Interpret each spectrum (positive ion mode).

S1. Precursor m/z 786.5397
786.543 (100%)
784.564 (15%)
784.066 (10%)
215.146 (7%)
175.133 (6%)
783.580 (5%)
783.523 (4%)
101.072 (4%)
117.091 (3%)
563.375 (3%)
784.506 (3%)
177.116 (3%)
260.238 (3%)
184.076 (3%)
Ion formula probably C46H77NO7P+. This scan alone may not settle the call. RT 8.5 min.

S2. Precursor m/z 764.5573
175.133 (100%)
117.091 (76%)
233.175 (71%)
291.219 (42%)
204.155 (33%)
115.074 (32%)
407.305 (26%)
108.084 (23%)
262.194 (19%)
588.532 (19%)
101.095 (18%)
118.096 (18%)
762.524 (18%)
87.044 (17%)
Tentatively the lipid PC 36:4 (C44H80NO8P, [M+H-H2O]+). This scan alone may not settle the call. Estimated probability 0.68. RT 8.6 min.
Peak formulas, by exact mass: 588.532 C38H70NO3+; 291.219 C18H29NO2+•; 233.175 C12H25O4+; 175.133 C9H19O3+; 117.091 C6H13O2+; 101.095 C6H13O+; 87.044 C4H7O2+

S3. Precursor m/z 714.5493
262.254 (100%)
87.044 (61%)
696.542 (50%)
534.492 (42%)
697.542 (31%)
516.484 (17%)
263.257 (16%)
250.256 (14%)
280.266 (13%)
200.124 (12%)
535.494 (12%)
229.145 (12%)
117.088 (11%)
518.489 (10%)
Tentatively the lipid HexCer 34:2;O3 (C40H75NO9, [M+H]+). This scan alone may not settle the call. Estimated probability 0.69. RT 8.6 min.
Peak formulas, by exact mass: 696.542 C40H74NO8+; 262.254 C18H32N+; 229.145 C15H19NO+•; 87.044 C4H7O2+

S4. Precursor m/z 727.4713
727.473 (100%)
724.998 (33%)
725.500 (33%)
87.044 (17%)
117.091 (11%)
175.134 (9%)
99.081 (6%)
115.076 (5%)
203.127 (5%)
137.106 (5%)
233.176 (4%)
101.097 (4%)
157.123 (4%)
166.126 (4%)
Fragments with one fitting formula: 157.123 C9H17O2+, 115.076 C6H11O2+, 101.097 C6H13O+, 99.081 C6H11O+, 87.044 C4H7O2+. RT 8.6 min.

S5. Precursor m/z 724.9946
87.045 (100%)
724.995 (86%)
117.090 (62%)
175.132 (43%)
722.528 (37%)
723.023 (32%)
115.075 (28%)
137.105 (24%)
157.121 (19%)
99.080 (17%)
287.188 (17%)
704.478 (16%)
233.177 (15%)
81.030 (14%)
Fragments with one fitting formula: 99.080 C6H11O+. RT 8.6 min.

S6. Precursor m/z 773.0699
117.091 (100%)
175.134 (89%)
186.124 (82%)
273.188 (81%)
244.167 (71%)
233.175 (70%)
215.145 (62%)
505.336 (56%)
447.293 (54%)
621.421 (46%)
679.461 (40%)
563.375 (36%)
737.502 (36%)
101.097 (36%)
Fragments with one fitting formula: 101.097 C6H13O+. RT 8.6 min.

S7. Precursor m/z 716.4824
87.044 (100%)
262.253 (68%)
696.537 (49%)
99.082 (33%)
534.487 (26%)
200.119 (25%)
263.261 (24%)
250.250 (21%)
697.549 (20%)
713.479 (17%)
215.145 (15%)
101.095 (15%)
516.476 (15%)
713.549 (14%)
Fragments with one fitting formula: 87.044 C4H7O2+. RT 8.6 min.

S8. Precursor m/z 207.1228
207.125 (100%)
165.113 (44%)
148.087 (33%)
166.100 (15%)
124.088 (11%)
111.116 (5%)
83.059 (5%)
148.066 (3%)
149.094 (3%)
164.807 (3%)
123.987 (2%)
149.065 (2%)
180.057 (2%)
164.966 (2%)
Likely formula C10H14N4O ([M+H]+, ion C10H15N4O+). Estimated probability 0.81. RT 8.6 min.
Peak formulas, by exact mass: 207.125 C10H15N4O+ (precursor); 165.113 C8H13N4+; 148.087 C8H10N3+

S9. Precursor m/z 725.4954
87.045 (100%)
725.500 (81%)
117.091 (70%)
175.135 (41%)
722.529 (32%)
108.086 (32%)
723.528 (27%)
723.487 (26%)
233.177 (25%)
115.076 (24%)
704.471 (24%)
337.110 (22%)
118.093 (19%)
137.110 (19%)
Ion formula probably C39H74KO9+. This ion alone may not settle the call. RT 8.6 min.

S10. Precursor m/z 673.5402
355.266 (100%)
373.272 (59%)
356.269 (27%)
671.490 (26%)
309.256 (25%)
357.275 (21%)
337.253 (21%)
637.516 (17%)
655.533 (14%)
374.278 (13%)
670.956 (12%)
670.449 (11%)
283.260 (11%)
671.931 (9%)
The ion is C42H73O6+. This scan alone may not settle the call. RT 8.6 min.

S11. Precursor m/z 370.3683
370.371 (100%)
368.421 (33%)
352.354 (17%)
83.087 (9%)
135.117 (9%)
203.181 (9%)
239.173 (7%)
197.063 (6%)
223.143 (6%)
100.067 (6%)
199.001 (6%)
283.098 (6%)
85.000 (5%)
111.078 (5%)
Fragments with one fitting formula: 135.117 C10H15+. RT 8.6 min.

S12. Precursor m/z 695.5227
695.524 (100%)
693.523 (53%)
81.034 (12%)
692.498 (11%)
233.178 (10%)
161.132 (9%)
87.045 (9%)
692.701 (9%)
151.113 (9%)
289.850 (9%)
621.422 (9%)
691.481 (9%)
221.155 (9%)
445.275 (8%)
Ion formula probably C42H72NaO6+. This ion alone may not settle the call. RT 8.7 min.

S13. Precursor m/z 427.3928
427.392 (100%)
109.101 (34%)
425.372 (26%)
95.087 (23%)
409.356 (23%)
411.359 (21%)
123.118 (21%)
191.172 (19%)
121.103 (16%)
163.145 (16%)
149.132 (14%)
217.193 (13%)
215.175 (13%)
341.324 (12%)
The ion is C30H51O+. RT 8.7 min.

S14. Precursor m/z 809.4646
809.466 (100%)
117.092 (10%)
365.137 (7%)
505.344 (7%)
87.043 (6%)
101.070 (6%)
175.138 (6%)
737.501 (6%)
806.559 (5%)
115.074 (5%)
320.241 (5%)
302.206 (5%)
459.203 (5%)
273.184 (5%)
Ion formula probably C43H69O14+. This scan alone may not settle the call. RT 8.7 min.

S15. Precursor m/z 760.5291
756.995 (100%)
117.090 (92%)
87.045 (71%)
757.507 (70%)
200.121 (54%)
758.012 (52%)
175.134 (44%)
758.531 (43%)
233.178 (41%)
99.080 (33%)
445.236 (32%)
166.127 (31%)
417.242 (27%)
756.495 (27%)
Fragments with one fitting formula: 87.045 C4H7O2+. RT 8.7 min.

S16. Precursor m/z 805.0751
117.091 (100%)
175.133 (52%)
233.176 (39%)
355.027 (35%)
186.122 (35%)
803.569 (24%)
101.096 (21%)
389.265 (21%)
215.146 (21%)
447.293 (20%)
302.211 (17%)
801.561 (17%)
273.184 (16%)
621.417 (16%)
Fragments with one fitting formula: 101.096 C6H13O+. RT 8.7 min.

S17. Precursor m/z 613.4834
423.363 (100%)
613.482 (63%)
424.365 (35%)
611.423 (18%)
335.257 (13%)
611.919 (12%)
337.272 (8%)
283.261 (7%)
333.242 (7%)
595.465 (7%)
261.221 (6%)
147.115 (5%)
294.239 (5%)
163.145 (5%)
Likely formula C39H64O5 ([M+H]+, ion C39H65O5+). Estimated probability 0.79. RT 8.7 min.
Peak formulas, by exact mass: 613.482 C39H65O5+ (precursor); 423.363 C30H47O+; 337.272 C21H37O3+; 335.257 C21H35O3+; 333.242 C21H33O3+; 261.221 C18H29O+

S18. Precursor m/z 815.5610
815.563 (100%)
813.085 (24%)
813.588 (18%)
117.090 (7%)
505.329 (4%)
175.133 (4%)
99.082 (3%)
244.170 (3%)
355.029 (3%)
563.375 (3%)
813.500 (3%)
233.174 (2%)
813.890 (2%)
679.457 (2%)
Ion formula probably C42H82NNaO10P+. The selected precursor is its M+1 isotope peak. RT 8.7 min.

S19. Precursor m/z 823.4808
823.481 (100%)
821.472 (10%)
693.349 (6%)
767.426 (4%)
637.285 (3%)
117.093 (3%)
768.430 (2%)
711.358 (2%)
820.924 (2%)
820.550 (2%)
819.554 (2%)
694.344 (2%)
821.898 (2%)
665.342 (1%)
Ion formula probably C42H72NaO14+. This scan alone may not settle the call. RT 8.7 min.

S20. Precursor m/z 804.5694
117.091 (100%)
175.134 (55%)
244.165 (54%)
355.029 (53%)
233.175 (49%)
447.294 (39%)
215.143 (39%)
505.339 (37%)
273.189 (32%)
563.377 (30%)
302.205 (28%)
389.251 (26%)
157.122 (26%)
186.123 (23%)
Unknown. RT 8.7 min.

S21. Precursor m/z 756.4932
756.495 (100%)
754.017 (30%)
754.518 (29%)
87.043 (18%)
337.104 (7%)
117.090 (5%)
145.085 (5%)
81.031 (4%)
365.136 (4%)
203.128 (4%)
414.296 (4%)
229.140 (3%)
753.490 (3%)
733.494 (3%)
Fragments with one fitting formula: 87.043 C4H7O2+. RT 8.7 min.

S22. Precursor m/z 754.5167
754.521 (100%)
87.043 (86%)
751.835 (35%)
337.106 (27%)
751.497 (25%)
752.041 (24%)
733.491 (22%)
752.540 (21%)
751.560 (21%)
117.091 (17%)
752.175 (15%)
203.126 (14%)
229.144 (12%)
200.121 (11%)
Fragments with one fitting formula: 87.043 C4H7O2+. RT 8.7 min.

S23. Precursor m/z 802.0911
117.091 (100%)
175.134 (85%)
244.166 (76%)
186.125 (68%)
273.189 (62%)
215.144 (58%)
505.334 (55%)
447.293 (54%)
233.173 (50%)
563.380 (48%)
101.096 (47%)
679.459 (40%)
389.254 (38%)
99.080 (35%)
No confident match or formula. RT 8.8 min.

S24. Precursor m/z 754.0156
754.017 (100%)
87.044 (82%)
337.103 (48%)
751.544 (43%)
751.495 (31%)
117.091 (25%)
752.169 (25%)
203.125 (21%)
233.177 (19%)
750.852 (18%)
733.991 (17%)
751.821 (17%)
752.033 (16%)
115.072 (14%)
Fragments with one fitting formula: 117.091 C6H13O2+, 87.044 C4H7O2+. RT 8.8 min.

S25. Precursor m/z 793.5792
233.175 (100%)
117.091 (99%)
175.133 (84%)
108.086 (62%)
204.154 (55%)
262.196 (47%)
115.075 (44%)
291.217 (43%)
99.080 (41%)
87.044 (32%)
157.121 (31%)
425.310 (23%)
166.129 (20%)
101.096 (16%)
Fragments with one fitting formula: 117.091 C6H13O2+, 115.075 C6H11O2+, 87.044 C4H7O2+. RT 8.8 min.

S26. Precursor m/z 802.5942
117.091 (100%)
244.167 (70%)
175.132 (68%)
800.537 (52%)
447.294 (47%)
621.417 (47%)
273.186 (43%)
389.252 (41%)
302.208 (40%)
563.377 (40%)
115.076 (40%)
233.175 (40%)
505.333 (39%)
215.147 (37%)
Fragments with one fitting formula: 117.091 C6H13O2+. RT 8.8 min.

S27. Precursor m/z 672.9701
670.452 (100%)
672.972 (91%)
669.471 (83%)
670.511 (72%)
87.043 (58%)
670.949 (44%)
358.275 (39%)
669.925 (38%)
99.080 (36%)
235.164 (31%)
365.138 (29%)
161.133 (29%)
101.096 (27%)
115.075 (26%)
Fragments with one fitting formula: 161.133 C12H17+, 101.096 C6H13O+. RT 8.8 min.

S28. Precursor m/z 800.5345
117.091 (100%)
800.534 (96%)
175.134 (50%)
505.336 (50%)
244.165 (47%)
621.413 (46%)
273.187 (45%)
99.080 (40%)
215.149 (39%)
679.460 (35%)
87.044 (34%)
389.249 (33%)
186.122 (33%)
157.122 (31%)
Fragments with one fitting formula: 117.091 C6H13O2+, 87.044 C4H7O2+. RT 8.8 min.

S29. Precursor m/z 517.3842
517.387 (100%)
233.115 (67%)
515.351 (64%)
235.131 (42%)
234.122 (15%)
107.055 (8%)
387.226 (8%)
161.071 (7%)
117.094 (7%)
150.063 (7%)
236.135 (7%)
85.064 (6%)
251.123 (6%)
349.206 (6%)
Likely formula C30H54O5 ([M+Na]+, ion C30H54NaO5+). This scan alone may not settle the call. Estimated probability 0.80. RT 8.8 min.
Peak formulas, by exact mass: 517.387 C30H54NaO5+ (precursor); 233.115 C12H18NaO3+; 85.064 C5H9O+

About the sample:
Sample origin: Homo sapiens
Acquired on: maXis
Sample: material: feces
Dataset: Danone fermentation study
